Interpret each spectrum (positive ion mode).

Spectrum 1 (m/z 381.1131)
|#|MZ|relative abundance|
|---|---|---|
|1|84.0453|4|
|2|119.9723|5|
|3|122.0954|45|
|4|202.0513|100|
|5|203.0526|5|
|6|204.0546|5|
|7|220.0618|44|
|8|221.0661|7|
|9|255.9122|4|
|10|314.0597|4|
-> The ion is C12H26N2NaO6S2+. Retention 51 s.

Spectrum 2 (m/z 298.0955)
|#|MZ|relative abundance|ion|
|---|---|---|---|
|1|85.1005|7|C6H13+|
|2|95.0854|6|C7H11+|
|3|97.1035|9||
|4|107.0858|6|C8H11+ loss of C3H5N5O3S|
|5|136.0631|100|C5H6N5+ loss of C6H10O3S|
|6|136.1396|6||
|7|137.0673|26||
|8|230.1574|6||
|9|255.0906|8|C10H15N4O2S+ loss of HNCO|
|10|293.0132|7||
-> [M+H]+ of C11H15N5O3S; best candidate, uncertain: 5'-methylthioadenosine, CSCC1OC(n2cnc3c(N)ncnc32)C(O)C1O. A better scan would help confirm this. (p = 0.54). Retention 64 s.
Ranked candidates for C11H15N5O3S [M+H]+: 0.54 5'-methylthioadenosine, CSCC1OC(n2cnc3c(N)ncnc32)C(O)C1O; 0.10 CSC1C(O)C(CO)OC1n1cnc2c(N)ncnc21; 0.04 CC1(n2cnc3c(N)ncnc32)OC(CO)C(O)C1S; 0.32 something else

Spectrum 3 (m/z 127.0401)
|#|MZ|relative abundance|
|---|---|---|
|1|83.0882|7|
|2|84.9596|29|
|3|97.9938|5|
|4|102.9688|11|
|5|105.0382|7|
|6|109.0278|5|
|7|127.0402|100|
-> Tentative composition C6H7O3+. A better scan would help confirm this. Retention 61 s.

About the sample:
Organism or sample type: Homo sapiens
Instrument: impact
Study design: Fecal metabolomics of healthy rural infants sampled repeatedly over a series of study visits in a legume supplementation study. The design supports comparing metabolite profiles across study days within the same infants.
Sample: extract: ethanol-water (9:1); material: feces; method: C18 reverse phase, ESI positive, Maxis Impact HD; time: day 6; clinical group: healthy
Title: Malawi Legume Study
